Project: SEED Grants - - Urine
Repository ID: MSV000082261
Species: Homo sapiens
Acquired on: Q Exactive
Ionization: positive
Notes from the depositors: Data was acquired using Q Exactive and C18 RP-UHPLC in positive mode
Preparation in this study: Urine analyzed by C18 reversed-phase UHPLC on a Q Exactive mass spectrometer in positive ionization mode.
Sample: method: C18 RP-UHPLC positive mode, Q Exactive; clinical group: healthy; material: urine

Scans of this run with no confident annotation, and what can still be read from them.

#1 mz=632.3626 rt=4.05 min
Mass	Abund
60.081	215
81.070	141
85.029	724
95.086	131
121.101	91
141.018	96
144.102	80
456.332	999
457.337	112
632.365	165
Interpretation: Mass differences fit C6H8O6 to 456.332. Formula candidates: C31H54NO12+ (100% of fragment height). If C31H54NO12+: peaks explained: 456.332 C25H46NO6+, 141.018 C6H5O4+, 121.101 C9H13+, 95.086 C7H11+, 85.029 C4H5O2+, 81.070 C6H9+. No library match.

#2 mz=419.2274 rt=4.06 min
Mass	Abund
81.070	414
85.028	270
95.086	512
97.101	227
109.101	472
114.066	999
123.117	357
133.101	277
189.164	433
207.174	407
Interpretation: Ion C20H35O9+, likely [M+H]+ of C20H34O9; structure open. Confidence 0.82.
Annotated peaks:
- 207.174: C14H23O+
- 189.164: C14H21+
- 133.101: C10H13+
- 123.117: C9H15+
- 109.101: C8H13+
- 97.101: C7H13+
- 95.086: C7H11+
- 85.028: C4H5O2+
- 81.070: C6H9+

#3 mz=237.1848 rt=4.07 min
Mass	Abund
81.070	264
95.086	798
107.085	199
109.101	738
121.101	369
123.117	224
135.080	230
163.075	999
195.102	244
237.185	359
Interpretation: The ion is C15H25O2+. Confidence 1.00.
Annotated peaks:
- 237.185: C15H25O2+ precursor
- 135.080: C9H11O+ (C6H14O lost)
- 123.117: C9H15+ (C6H10O2 lost)
- 121.101: C9H13+ (C6H12O2 lost)
- 109.101: C8H13+ (C7H12O2 lost)
- 107.085: C8H11+ (C7H14O2 lost)
- 95.086: C7H11+ (C8H14O2 lost)
- 81.070: C6H9+ (C9H16O2 lost)

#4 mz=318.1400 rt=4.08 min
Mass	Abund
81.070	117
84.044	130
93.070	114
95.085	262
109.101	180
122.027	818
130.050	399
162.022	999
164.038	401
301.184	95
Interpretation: By mass alone: 109.101 C8H13+, 95.085 C7H11+, 93.070 C7H9+, 84.044 C4H6NO+, 81.070 C6H9+. No confident formula. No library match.

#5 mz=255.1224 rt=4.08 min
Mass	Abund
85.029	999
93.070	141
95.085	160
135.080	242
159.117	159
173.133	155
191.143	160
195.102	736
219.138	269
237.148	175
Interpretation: Ion C13H19O5+, likely [M+H]+ of C13H18O5; structure open. Confidence 0.83.
Annotated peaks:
- 195.102: C11H15O3+ (C2H4O2 lost)
- 159.117: C12H15+ (CH4O5 lost)
- 135.080: C9H11O+ (C4H8O4 lost)
- 95.085: C7H11+ (C6H8O5 lost)
- 93.070: C7H9+ (C6H10O5 lost)
- 85.029: C4H5O2+ (C9H14O3 lost)

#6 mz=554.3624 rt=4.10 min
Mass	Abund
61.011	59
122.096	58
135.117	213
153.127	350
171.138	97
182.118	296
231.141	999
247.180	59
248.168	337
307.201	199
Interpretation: By mass alone: 171.138 C10H19O2+, 153.127 C10H17O+, 135.117 C10H15+, 122.096 C8H12N+. No confident formula. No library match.

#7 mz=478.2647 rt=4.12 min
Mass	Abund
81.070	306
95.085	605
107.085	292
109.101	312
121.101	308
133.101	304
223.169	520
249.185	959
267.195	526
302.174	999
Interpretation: By mass alone: 133.101 C10H13+, 121.101 C9H13+, 109.101 C8H13+, 107.085 C8H11+, 95.085 C7H11+, 81.070 C6H9+. No confident formula. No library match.

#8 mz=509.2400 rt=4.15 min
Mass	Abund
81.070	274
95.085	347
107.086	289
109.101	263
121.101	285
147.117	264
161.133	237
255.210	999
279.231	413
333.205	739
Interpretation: By mass alone: 161.133 C12H17+, 147.117 C11H15+, 121.101 C9H13+, 109.101 C8H13+, 107.086 C8H11+, 95.085 C7H11+, 81.070 C6H9+. Formula candidates: C23H41O10S+ (100% of fragment height). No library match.

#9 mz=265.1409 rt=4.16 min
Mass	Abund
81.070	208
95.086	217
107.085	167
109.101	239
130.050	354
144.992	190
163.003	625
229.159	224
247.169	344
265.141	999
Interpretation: Tentative composition C13H22NaO4+. Another ion of the same compound would help confirm this. Confidence 0.78.
Annotated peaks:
- 265.141: C13H22NaO4+ precursor
- 109.101: C8H13+ (C5H9NaO4 lost)
- 107.085: C8H11+ (C5H11NaO4 lost)
- 95.086: C7H11+ (C6H11NaO4 lost)
- 81.070: C6H9+ (C7H13NaO4 lost)

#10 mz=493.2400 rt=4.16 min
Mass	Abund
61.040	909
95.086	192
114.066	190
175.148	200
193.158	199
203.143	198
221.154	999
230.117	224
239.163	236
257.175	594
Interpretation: Ion C26H37O9+, likely [M+H]+ of C26H36O9; structure open. This scan alone may not settle the call. Confidence 0.72.
Annotated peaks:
- 257.175: C14H25O4+
- 239.163: C14H23O3+
- 221.154: C14H21O2+
- 203.143: C14H19O+
- 193.158: C13H21O+
- 175.148: C13H19+
- 95.086: C7H11+

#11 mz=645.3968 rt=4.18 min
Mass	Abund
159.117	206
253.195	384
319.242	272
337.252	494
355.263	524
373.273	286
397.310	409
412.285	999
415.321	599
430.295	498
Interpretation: Ion C32H57N2O11+, likely [M+NH4]+ of C32H53NO11; structure open. Class: Steroids and steroid derivatives. Confidence 0.86.
Ranked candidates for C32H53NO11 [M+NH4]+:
- CC(CCC(=O)NCC(=O)O)C1CCC2C3C(O)CC4CC(OC5OC(CO)C(O)C(O)C5O)CCC4(C)C3CC(O)C12C (in silico): 0.07
- CC(CCC(=O)NCC(=O)O)C1CCC2C3C(O)CC4CC(O)CCC4(C)C3CC(OC3OC(CO)C(O)C(O)C3O)C12C (in silico): 0.04
- other: 0.89
Annotated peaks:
- 415.321: C27H43O3+
- 373.273: C24H37O3+
- 337.252: C24H33O+
- 319.242: C24H31+
- 253.195: C19H25+
- 159.117: C12H15+

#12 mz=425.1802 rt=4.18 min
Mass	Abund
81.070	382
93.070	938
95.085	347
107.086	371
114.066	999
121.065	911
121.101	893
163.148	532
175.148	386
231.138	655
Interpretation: Tentative composition C21H29O9+. Confidence 0.89.
Annotated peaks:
- 231.138: C15H19O2+ (C6H10O7 lost)
- 175.148: C13H19+
- 163.148: C12H19+
- 121.101: C9H13+
- 121.065: C8H9O+
- 107.086: C8H11+
- 95.085: C7H11+
- 93.070: C7H9+
- 81.070: C6H9+

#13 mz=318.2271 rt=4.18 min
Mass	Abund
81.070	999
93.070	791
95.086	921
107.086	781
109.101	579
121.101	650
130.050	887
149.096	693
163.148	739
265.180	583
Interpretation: Tentative composition C16H32NO5+. Confidence 0.81.
Annotated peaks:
- 265.180: C16H25O3+ (2 H2O + NH3 lost)
- 163.148: C12H19+ (C4H13NO5 lost)
- 149.096: C10H13O+ (C6H19NO4 lost)
- 121.101: C9H13+ (C7H19NO5 lost)
- 109.101: C8H13+
- 107.086: C8H11+
- 95.086: C7H11+
- 93.070: C7H9+
- 81.070: C6H9+

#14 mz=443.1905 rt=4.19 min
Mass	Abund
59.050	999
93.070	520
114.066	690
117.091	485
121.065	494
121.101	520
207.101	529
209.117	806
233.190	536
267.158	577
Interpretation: Tentative composition C21H31O10+. Confidence 0.63.
Annotated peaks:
- 267.158: C15H23O4+ (C6H8O6 lost)
- 233.190: C16H25O+
- 209.117: C12H17O3+
- 207.101: C12H15O3+
- 121.101: C9H13+
- 121.065: C8H9O+
- 117.091: C6H13O2+
- 93.070: C7H9+
- 59.050: C3H7O+

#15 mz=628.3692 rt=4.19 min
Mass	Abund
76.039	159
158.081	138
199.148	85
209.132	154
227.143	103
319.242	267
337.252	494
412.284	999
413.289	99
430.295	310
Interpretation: Ion C32H54NO11+, likely [M+H]+ of C32H53NO11; structure open. Class: Steroids and steroid derivatives. Confidence 0.97.
Ranked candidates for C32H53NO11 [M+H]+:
- CC(CCC(=O)NCC(=O)O)C1CCC2C3C(O)CC4CC(OC5OC(CO)C(O)C(O)C5O)CCC4(C)C3CC(O)C12C (in silico): 0.08
- CC(CCC(=O)NCC(=O)O)C1CCC2C3C(O)CC4CC(O)CCC4(C)C3CC(OC3OC(CO)C(O)C(O)C3O)C12C (in silico): 0.03
- other: 0.89
Annotated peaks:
- 430.295: C26H40NO4+ (C6H14O7 lost)
- 337.252: C24H33O+
- 319.242: C24H31+
- 227.143: C16H19O+
- 209.132: C16H17+
- 199.148: C15H19+
- 158.081: C7H12NO3+
- 76.039: C2H6NO2+

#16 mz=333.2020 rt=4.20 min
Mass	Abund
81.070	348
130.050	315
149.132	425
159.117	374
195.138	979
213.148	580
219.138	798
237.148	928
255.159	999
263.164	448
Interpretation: Formula candidates: C15H29N2O6+ (79% of fragment height). Top candidate: [M+H]+ of C15H28N2O6. If C15H29N2O6+: fragments: 255.159 C14H23O4+, 237.148 C14H21O3+, 219.138 C14H19O2+, 213.148 C12H21O3+, 195.138 C12H19O2+, 159.117 C12H15+, 149.132 C11H17+, 130.050 C5H8NO3+, 81.070 C6H9+. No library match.

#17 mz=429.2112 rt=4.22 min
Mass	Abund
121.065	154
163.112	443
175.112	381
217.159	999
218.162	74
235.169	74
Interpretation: Ion C21H33O9+, likely [M+H]+ of C21H32O9; structure open. Confidence 0.86.
Annotated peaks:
- 235.169: C15H23O2+ (C6H10O7 lost)
- 217.159: C15H21O+
- 175.112: C12H15O+
- 163.112: C11H15O+
- 121.065: C8H9O+

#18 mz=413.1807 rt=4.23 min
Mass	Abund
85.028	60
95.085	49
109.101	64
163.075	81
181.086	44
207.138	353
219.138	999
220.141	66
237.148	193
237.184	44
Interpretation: Ion C20H29O9+, likely [M+H]+ of C20H28O9; structure open. Confidence 0.78.
Annotated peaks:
- 237.184: C15H25O2+ (C5H4O7 lost)
- 237.148: C14H21O3+ (C6H8O6 lost)
- 219.138: C14H19O2+ (C6H10O7 lost)
- 207.138: C13H19O2+
- 181.086: C10H13O3+
- 163.075: C10H11O2+
- 109.101: C8H13+
- 95.085: C7H11+
- 85.028: C4H5O2+

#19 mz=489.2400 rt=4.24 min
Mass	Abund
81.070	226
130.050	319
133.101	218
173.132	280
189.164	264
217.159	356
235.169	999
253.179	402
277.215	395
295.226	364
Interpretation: By mass alone: 173.132 C13H17+, 133.101 C10H13+, 130.050 C5H8NO3+, 81.070 C6H9+. Formula candidates: C17H37N4O12+ (100% of fragment height). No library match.

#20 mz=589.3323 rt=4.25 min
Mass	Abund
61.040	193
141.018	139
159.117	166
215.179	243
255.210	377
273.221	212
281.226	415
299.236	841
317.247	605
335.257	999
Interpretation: By mass alone: 159.117 C12H15+. Formula candidates: C28H49N2O11+ (97% of fragment height). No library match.

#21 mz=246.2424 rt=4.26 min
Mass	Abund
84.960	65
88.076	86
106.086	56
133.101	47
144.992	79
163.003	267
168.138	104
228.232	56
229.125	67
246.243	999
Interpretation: The ion is C14H32NO2+.

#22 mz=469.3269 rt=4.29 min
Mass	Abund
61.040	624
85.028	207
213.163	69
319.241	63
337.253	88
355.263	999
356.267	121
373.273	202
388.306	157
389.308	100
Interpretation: Ion C25H45N2O6+, likely [M+NH4]+ of C25H41NO6; structure open. Confidence 0.82.
Ranked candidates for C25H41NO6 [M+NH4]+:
- CC(CCC(=O)O)C1CCC2C3C(O)CC4CC(OC(N)=O)CCC4(C)C3CC(O)C12C (in silico): 0.22
- other: 0.78
Annotated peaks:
- 388.306: C21H42NO5+ (C4H3NO lost)
- 373.273: C24H37O3+ (CH8N2O3 lost)
- 355.263: C24H35O2+ (CH10N2O4 lost)
- 337.253: C24H33O+ (CH12N2O5 lost)
- 319.241: C24H31+ (CH14N2O6 lost)
- 213.163: C16H21+
- 85.028: C4H5O2+

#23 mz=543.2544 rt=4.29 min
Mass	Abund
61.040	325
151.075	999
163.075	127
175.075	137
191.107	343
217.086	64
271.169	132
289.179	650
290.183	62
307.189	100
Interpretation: Formula candidates: C25H39N2O11+ (95% of fragment height). If C25H39N2O11+: fragments: 307.189 C18H27O4+, 289.179 C18H25O3+, 271.169 C18H23O2+, 217.086 C13H13O3+, 191.107 C12H15O2+, 175.075 C11H11O2+, 163.075 C10H11O2+, 151.075 C9H11O2+. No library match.

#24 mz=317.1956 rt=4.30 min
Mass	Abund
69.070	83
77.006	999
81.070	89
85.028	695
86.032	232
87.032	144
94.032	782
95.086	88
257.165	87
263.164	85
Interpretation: The ion is C16H29O6+. This scan alone may not settle the call. Much of the strong signal is not assigned to this ion.

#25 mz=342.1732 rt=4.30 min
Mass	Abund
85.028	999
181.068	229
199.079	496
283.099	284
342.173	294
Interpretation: Mass differences fit C3H9N to 283.099. Formula candidates: C17H28NO4S+ (87% of fragment height). Top candidate: [M+H]+ of C17H27NO4S. If C17H28NO4S+: assigned ions: 283.099 C14H19O4S+, 199.079 C10H15O2S+, 181.068 C10H13OS+, 85.028 C4H5O2+. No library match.

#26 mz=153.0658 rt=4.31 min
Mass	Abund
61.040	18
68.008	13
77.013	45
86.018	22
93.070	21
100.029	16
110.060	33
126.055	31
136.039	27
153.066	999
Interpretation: Likely N1-Methyl-2-pyridone-5-carboxamide, Cn1cc(C(N)=O)ccc1=O (C7H8N2O2, [M+H]+). Confidence 0.86.
Ranked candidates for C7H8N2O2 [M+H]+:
- N1-Methyl-2-pyridone-5-carboxamide, Cn1cc(C(N)=O)ccc1=O: 0.86
- other: 0.14
Annotated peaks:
- 153.066: C7H9N2O2+ precursor
- 136.039: C7H6NO2+ (NH3 lost)
- 126.055: C6H8NO2+ (HCN lost)
- 110.060: C6H8NO+ (HNCO lost)
- 77.013: C4HN2+ (C3H8O2 lost)

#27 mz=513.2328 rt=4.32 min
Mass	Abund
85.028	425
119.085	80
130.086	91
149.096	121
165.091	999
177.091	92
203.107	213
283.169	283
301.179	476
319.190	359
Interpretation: Ion C25H37O11+, likely [M+H]+ of C25H36O11; structure open. Confidence 0.80.
Annotated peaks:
- 319.190: C19H27O4+ (C6H10O7 lost)
- 301.179: C19H25O3+
- 283.169: C19H23O2+
- 203.107: C13H15O2+
- 177.091: C11H13O2+
- 165.091: C10H13O2+
- 149.096: C10H13O+
- 119.085: C9H11+
- 85.028: C4H5O2+

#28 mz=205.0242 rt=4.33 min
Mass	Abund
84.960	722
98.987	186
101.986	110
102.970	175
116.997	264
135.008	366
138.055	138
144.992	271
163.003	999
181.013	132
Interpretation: Probably not a sample metabolite as such: calcium adduct ion, CaC3H9N4O4+. Confidence 0.82.

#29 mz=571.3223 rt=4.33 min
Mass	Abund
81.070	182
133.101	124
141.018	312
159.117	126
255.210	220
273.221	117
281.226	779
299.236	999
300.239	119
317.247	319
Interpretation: By mass alone: 159.117 C12H15+, 133.101 C10H13+, 81.070 C6H9+. Formula candidates: C28H47N2O10+ (100% of fragment height). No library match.

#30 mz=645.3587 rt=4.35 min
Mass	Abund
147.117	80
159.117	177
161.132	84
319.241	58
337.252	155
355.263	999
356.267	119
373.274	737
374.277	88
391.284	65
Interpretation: By mass alone: 161.132 C12H17+, 159.117 C12H15+, 147.117 C11H15+. Formula candidates: C31H53N2O12+ (100% of fragment height). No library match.
